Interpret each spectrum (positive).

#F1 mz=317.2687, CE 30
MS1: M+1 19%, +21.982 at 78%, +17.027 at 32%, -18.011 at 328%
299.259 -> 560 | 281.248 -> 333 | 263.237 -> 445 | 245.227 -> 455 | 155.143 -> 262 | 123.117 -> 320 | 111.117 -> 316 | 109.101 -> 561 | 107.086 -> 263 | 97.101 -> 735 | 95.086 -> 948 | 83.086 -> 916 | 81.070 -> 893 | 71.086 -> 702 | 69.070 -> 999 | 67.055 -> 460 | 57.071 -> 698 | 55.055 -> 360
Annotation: Mass differences fit H2O to 299.259, 2 H2O to 281.248, 3 H2O to 263.237. Fragments with one fitting formula: 155.143 C10H19O+, 111.117 C8H15+, 109.101 C8H13+, 107.086 C8H11+, 97.101 C7H13+, 95.086 C7H11+, 83.086 C6H11+, 81.070 C6H9+, 71.086 C5H11+, 69.070 C5H9+, 67.055 C5H7+. Elutes at 785 s.

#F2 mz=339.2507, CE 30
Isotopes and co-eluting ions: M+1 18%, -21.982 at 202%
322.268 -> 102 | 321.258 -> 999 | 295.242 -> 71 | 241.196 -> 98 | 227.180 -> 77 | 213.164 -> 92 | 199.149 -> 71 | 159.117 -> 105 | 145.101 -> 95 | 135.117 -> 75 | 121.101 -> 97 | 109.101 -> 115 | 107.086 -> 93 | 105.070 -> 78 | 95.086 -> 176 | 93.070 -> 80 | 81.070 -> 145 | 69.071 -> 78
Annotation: Fragments with one fitting formula: 135.117 C10H15+, 121.101 C9H13+, 109.101 C8H13+, 107.086 C8H11+, 105.070 C8H9+, 95.086 C7H11+, 93.070 C7H9+, 81.070 C6H9+. Elutes at 786 s.

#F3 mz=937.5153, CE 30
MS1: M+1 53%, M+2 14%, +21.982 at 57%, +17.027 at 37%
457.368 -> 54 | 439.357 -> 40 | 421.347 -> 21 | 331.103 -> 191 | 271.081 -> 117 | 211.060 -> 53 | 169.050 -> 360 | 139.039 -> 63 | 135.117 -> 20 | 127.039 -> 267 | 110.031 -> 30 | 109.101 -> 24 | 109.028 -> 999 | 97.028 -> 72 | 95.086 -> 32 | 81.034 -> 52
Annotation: C49H77O17+; most likely C49H76O17 as [M+H]+. No structure assigned. (p = 0.84). Elutes at 786 s.
Peak formulas, by exact mass: 81.034 C5H5O+; 97.028 C5H5O2+; 109.028 C6H5O2+; 127.039 C6H7O3+; 139.039 C7H7O3+; 169.050 C8H9O4+; 211.060 C10H11O5+; 271.081 C12H15O7+; 331.103 C14H19O9+; 457.368 C30H49O3+

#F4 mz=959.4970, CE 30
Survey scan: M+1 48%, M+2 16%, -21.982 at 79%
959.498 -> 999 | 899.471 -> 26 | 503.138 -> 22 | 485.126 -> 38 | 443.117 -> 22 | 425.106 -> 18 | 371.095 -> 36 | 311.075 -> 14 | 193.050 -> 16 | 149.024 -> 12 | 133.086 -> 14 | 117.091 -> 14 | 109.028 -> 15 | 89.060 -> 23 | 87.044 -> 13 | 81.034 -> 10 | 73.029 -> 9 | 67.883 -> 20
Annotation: C49H76NaO17+; most likely C49H76O17 as [M+Na]+. No structure assigned. This ion alone may not settle the call. (p = 0.80). Elutes at 788 s.
Peak formulas, by exact mass: 73.029 C3H5O2+; 81.034 C5H5O+; 87.044 C4H7O2+; 89.060 C4H9O2+; 109.028 C6H5O2+; 117.091 C6H13O2+; 149.024 C8H5O3+; 193.050 C10H9O4+; 311.075 C14H15O8+; 371.095 C14H20NaO10+; 425.106 C17H22NaO11+; 443.117 C17H24NaO12+; 485.126 C19H26NaO13+; 959.498 precursor

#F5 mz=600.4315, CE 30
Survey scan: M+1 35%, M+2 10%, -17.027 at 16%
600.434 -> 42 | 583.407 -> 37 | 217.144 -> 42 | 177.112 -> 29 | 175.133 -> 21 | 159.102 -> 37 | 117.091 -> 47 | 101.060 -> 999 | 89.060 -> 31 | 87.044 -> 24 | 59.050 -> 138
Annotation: Best ion formula, uncertain: C29H62NO11+. (p = 0.68). Elutes at 788 s.
Ranked candidates for C29H58O11 [M+NH4]+: CC(=O)OCC(C)OCC(C)OCC(C)OCC(C)OCC(C)OCC(C)OCC(C)OCC(C)OCC(C)O (in silico): 0.09; CCC(=O)OCCOCC(C)OCC(C)OCC(C)OCC(C)OCC(C)OCC(C)OCC(C)OCC(C)O (in silico): 0.04; none of these: 0.87
Peak formulas, by exact mass: 59.050 C3H7O+; 101.060 C5H9O2+; 117.091 C6H13O2+; 217.144 C11H21O4+; 600.434 precursor

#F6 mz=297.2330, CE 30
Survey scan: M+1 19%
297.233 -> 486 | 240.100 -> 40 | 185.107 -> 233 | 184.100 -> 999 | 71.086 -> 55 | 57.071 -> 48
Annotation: Tentatively N-(1-Methylheptyl)-N'-phenyl-1,4-benzenediamine, CCCCCCC(C)Nc1ccc(Nc2ccccc2)cc1 or a related isomer (C20H28N2, [M+H]+). Likely class: Organonitrogen compounds. (p = 0.68). Elutes at 792 s.
Ranked candidates for C20H28N2 [M+H]+: N-(1-Methylheptyl)-N'-phenyl-1,4-benzenediamine, CCCCCCC(C)Nc1ccc(Nc2ccccc2)cc1: 0.37; 1-N-(2-ethylhexyl)-4-N-phenylbenzene-1,4-diamine, CCCCC(CC)CNc1ccc(Nc2ccccc2)cc1: 0.09; 1-N-octyl-4-N-phenylbenzene-1,4-diamine, CCCCCCCCNc1ccc(Nc2ccccc2)cc1: 0.04; none of these: 0.50
Peak formulas, by exact mass: 57.071 C4H9+; 71.086 C5H11+; 184.100 C12H12N2+•; 185.107 C12H13N2+ (loss of C8H16); 297.233 precursor

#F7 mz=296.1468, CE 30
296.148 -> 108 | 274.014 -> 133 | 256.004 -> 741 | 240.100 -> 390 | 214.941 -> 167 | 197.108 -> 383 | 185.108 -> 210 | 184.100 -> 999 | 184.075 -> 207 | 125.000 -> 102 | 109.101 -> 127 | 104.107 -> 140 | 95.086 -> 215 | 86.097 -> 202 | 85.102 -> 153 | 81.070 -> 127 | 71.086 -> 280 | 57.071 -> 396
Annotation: Fragments with one fitting formula: 109.101 C8H13+, 104.107 C5H14NO+, 95.086 C7H11+, 86.097 C5H12N+, 85.102 C6H13+, 81.070 C6H9+, 71.086 C5H11+. Elutes at 792 s.

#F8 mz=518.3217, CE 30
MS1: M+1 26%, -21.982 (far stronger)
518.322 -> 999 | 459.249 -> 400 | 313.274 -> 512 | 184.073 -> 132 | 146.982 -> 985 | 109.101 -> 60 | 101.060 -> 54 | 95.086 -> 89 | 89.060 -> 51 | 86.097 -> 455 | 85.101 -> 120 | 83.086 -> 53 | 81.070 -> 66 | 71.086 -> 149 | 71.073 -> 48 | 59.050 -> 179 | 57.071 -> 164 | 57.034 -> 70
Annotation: Likely the lipid LPC 16:0 (C24H50NO7P, [M+Na]+). (p = 0.71). Elutes at 793 s.
Peak formulas, by exact mass: 57.034 C3H5O+; 57.071 C4H9+; 59.050 C3H7O+; 71.086 C5H11+; 81.070 C6H9+; 83.086 C6H11+; 85.101 C6H13+; 86.097 C5H12N+; 95.086 C7H11+; 101.060 C5H9O2+; 109.101 C8H13+; 146.982 C2H5NaO4P+; 313.274 C19H37O3+; 459.249 C21H41NaO7P+ (loss of C3H9N); 518.322 precursor

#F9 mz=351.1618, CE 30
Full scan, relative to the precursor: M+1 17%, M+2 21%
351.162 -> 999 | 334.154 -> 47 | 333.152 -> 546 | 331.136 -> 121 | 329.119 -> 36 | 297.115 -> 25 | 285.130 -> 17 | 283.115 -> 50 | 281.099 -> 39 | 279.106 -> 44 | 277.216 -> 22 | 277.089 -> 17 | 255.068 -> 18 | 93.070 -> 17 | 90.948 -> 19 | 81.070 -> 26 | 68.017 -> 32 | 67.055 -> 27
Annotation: Formula candidates: C19H27O4S+ 0.13; C13H28N4O3PS+ 0.09. Mass differences fit H2O to 333.152. Elutes at 795 s.

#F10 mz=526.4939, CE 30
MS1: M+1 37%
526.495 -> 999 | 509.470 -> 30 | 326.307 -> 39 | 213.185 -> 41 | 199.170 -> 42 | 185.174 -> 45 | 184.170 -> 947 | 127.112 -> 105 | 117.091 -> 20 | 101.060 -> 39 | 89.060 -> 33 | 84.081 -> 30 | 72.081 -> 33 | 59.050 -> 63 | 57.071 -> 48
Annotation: Best ion formula, uncertain: C31H64N3O3+. (p = 0.70). Elutes at 796 s.
Ranked candidates for C31H63N3O3 [M+H]+: CCCCCCCC(=O)NCCCNCCCCNC(=O)CCCCCCCCCCCCCCCO (in silico): 0.06; CCCCCCCCCCCCCC(O)CC(=O)NCCCCNCCCNC(=O)CCCCCCC (in silico): 0.04; none of these: 0.90
Peak formulas, by exact mass: 57.071 C4H9+; 59.050 C3H7O+; 101.060 C5H9O2+; 127.112 C8H15O+; 184.170 C11H22NO+; 199.170 C12H23O2+; 213.185 C13H25O2+; 526.495 precursor

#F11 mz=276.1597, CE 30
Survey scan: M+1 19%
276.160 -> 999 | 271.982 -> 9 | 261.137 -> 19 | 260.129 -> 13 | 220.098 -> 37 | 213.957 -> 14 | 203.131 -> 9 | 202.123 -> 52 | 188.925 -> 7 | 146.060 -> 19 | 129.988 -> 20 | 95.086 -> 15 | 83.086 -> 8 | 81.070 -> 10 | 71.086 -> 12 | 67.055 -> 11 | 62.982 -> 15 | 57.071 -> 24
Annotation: Best ion formula, uncertain: C16H22NO3+. (p = 0.89). Elutes at 796 s.
Peak formulas, by exact mass: 57.071 C4H9+; 67.055 C5H7+; 71.086 C5H11+; 81.070 C6H9+ (loss of C10H13NO3); 83.086 C6H11+ (loss of C10H11NO3); 95.086 C7H11+ (loss of C9H11NO3); 146.060 C9H8NO+ (loss of C7H14O2); 202.123 C13H16NO+ (loss of C3H6O2); 203.131 C13H17NO+•; 220.098 C12H14NO3+ (loss of C4H8); 260.129 C15H18NO3+ (loss of CH4); 261.137 C15H19NO3+•; 276.160 precursor

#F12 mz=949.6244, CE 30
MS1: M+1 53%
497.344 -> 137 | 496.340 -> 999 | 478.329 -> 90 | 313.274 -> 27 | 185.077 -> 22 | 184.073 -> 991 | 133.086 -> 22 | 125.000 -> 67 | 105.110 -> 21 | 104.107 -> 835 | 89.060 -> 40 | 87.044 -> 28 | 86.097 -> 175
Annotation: Fragments with one fitting formula: 104.107 C5H14NO+, 86.097 C5H12N+. Commonly read as 104.107 (choline), though other structures fit. Elutes at 800 s.

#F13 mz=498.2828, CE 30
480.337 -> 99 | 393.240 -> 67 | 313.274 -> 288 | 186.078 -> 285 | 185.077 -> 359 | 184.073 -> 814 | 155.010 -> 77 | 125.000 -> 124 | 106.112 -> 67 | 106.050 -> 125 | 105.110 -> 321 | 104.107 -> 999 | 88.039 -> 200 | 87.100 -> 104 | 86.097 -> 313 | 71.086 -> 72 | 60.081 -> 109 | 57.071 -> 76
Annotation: A weak lead: LPS 16:0, C22H44NO9P, [M+H]+. A better scan would help confirm this. (p = 0.57) The spectrum may be mixed. Elutes at 801 s.
Peak formulas, by exact mass: 57.071 C4H9+; 60.081 C3H10N+; 71.086 C5H11+; 86.097 C5H12N+; 88.039 C3H6NO2+; 104.107 C5H14NO+; 106.050 C3H8NO3+; 125.000 C2H6O4P+; 155.010 C3H8O5P+; 184.073 C5H15NO4P+; 313.274 C19H37O3+ (loss of C3H8NO6P); 393.240 C19H38O6P+ (loss of C3H7NO3)

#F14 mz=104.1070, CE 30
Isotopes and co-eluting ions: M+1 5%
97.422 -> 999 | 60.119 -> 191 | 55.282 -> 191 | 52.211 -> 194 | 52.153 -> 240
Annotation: Best ion formula, uncertain: C5H14NO+. Possibly formed in the source. Some main peaks are unassigned, so the spectrum may be mixed. Elutes at 802 s.

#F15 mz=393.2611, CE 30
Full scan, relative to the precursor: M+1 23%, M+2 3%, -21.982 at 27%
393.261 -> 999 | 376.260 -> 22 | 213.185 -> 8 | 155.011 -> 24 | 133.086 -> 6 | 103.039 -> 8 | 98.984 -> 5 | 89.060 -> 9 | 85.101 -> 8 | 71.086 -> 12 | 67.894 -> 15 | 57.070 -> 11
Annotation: Fragments with one fitting formula: 103.039 C4H7O3+, 89.060 C4H9O2+, 85.101 C6H13+, 71.086 C5H11+, 57.070 C4H9+. Commonly read as 89.060 (polyethylene glycol unit), though other structures fit. Elutes at 803 s.

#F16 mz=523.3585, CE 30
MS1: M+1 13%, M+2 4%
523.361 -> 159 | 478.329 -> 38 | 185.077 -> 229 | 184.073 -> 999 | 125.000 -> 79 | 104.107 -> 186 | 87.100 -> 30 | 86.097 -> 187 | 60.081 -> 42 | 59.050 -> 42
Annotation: The ion is C26H53NO7P+. Likely class: Glycerophospholipids. The selected precursor is its M+1 isotope peak. (p = 0.98). Elutes at 803 s.

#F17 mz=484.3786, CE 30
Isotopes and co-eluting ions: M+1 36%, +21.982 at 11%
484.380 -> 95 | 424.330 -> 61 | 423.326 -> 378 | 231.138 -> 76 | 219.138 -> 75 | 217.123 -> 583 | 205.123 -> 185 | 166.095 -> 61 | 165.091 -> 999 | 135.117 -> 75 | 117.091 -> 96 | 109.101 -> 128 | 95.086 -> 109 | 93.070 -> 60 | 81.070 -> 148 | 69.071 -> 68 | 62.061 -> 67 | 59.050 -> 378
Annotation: Best ion formula, uncertain: C31H50NO3+. (p = 0.67). Elutes at 805 s.
Peak formulas, by exact mass: 59.050 C3H7O+; 62.061 C2H8NO+; 69.071 C5H9+; 81.070 C6H9+; 93.070 C7H9+; 95.086 C7H11+; 109.101 C8H13+; 117.091 C6H13O2+; 135.117 C10H15+; 165.091 C10H13O2+; 205.123 C13H17O2+; 217.123 C14H17O2+; 219.138 C14H19O2+; 231.138 C15H19O2+; 423.326 C29H43O2+ (loss of C2H7NO); 484.380 precursor

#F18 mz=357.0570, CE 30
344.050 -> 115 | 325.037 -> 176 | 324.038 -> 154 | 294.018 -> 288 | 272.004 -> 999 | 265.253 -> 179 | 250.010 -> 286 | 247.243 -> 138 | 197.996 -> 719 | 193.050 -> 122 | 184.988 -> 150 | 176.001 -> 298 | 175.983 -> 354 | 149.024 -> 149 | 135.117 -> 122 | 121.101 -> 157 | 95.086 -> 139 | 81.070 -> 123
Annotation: Fragments with one fitting formula: 135.117 C10H15+, 121.101 C9H13+, 95.086 C7H11+, 81.070 C6H9+. The spectrum may be mixed. Elutes at 807 s.

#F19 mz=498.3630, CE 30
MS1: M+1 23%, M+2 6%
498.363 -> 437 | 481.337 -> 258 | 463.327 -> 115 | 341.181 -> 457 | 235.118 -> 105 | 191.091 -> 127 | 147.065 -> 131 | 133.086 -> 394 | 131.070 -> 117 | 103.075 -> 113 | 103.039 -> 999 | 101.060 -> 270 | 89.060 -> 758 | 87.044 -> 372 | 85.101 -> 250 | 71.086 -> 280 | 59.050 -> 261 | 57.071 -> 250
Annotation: Tentatively CCCCCCCCCCOCCOCCOCCOCCOCCOCCOCC(=O)O or a related isomer (C24H48O9, [M+NH4]+). (p = 0.69). Elutes at 811 s.
Ranked candidates for C24H48O9 [M+NH4]+: CCCCCCCCCCOCCOCCOCCOCCOCCOCCOCC(=O)O: 0.69; none of these: 0.31
Peak formulas, by exact mass: 57.071 C4H9+; 59.050 C3H7O+; 71.086 C5H11+; 85.101 C6H13+; 87.044 C4H7O2+; 89.060 C4H9O2+; 101.060 C5H9O2+; 103.039 C4H7O3+; 103.075 C5H11O2+; 131.070 C6H11O3+; 147.065 C6H11O4+; 191.091 C8H15O5+; 235.118 C10H19O6+; 341.181 C14H29O9+ (loss of C10H23N); 463.327 C24H47O8+ (loss of H2O + NH3); 481.337 C24H49O9+ (loss of NH3); 498.363 precursor

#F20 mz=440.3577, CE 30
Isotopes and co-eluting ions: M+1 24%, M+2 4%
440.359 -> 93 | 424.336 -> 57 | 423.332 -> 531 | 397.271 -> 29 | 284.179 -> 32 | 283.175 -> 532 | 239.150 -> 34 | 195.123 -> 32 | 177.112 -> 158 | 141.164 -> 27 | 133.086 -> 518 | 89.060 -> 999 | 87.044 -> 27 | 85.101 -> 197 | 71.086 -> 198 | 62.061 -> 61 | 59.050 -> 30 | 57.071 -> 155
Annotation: Tentatively CCCCCCCCCCOCCOCCOCCOCCOCCOCCO or a related isomer (C22H46O7, [M+NH4]+). Likely class: Organooxygen compounds. (p = 0.51). Elutes at 812 s.
Ranked candidates for C22H46O7 [M+NH4]+: CCCCCCCCCCOCCOCCOCCOCCOCCOCCO: 0.42; CCCCCCCCC(C)OCCOCCOCCOCCOCCOCCO (in silico): 0.05; CCCCCC(CCC)COCCOCCOCCOCCOCCOCCO: 0.05; none of these: 0.48
Peak formulas, by exact mass: 57.071 C4H9+; 71.086 C5H11+; 85.101 C6H13+; 89.060 C4H9O2+; 177.112 C8H17O4+; 283.175 C12H27O7+ (loss of C10H23N); 423.332 C22H47O7+ (loss of NH3); 440.359 precursor

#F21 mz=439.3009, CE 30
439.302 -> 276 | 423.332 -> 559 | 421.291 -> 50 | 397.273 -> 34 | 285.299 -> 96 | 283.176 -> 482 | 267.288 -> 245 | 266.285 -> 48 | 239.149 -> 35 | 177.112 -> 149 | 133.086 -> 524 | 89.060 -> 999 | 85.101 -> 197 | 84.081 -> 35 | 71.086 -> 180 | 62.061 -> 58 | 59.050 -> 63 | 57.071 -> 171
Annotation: The ion is C21H45NO6P+. Likely class: Glycerophospholipids. The selected precursor is its M+1 isotope peak. (p = 0.97). Elutes at 812 s.

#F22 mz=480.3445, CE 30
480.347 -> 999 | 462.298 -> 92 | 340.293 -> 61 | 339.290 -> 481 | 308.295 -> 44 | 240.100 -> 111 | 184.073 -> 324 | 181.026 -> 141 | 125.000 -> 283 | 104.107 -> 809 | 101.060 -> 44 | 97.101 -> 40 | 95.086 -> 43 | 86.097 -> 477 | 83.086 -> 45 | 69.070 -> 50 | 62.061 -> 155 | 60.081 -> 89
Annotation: C24H51NO6P+; most likely C24H50NO6P as [M+H]+. No structure assigned. Likely class: Glycerophospholipids. (p = 0.93) The spectrum may be mixed. Elutes at 813 s.
Peak formulas, by exact mass: 60.081 C3H10N+; 62.061 C2H8NO+; 69.070 C5H9+; 83.086 C6H11+; 86.097 C5H12N+; 95.086 C7H11+; 97.101 C7H13+; 101.060 C5H9O2+; 104.107 C5H14NO+; 125.000 C2H6O4P+; 181.026 C5H10O5P+; 184.073 C5H15NO4P+; 240.100 C8H19NO5P+; 308.295 C20H38NO+ (loss of C4H13O5P); 339.290 C21H39O3+ (loss of C3H12NO3P); 480.347 precursor

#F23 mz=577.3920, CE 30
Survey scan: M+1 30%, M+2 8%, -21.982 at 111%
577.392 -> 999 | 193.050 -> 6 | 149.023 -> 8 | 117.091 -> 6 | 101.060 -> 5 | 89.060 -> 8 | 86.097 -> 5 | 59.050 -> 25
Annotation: Fragments with one fitting formula: 117.091 C6H13O2+, 101.060 C5H9O2+, 89.060 C4H9O2+, 86.097 C5H12N+, 59.050 C3H7O+. Commonly read as 89.060 (polyethylene glycol unit), 86.097 (leucine or isoleucine immonium), though other structures fit. Elutes at 813 s.

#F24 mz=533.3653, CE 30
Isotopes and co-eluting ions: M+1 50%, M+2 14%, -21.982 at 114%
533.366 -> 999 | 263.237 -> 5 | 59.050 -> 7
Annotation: Tentatively CCCCCCCCCCOCCOCCOCCOCCOCCOCCOCCOCCO or a related isomer (C26H54O9, [M+Na]+). Likely class: Organooxygen compounds. This ion alone may not settle the call. (p = 0.57). Elutes at 814 s.
Peak formulas, by exact mass: 59.050 C3H7O+; 263.237 C18H31O+; 533.366 precursor

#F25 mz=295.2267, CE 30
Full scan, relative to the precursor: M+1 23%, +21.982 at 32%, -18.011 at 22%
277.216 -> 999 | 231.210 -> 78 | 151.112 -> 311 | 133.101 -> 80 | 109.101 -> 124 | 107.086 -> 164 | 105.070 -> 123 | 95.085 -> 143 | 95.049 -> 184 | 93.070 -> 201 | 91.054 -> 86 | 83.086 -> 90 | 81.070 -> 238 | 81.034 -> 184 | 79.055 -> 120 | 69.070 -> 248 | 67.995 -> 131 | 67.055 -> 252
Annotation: C18H31O3+; most likely C18H30O3 as [M+H]+. No structure assigned. Likely class: Fatty Acyls. (p = 0.98). Elutes at 814 s.
Peak formulas, by exact mass: 67.055 C5H7+; 69.070 C5H9+; 79.055 C6H7+; 81.034 C5H5O+; 81.070 C6H9+; 83.086 C6H11+; 91.054 C7H7+; 93.070 C7H9+; 95.049 C6H7O+; 95.085 C7H11+; 105.070 C8H9+ (loss of C10H22O3); 107.086 C8H11+ (loss of C10H20O3); 109.101 C8H13+ (loss of C10H18O3); 151.112 C10H15O+ (loss of C8H16O2); 231.210 C17H27+ (loss of CH2O2 + H2O); 277.216 C18H29O2+ (loss of H2O)

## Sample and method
Instrument: Thermo Scientific Q Exactive Plus
MassIVE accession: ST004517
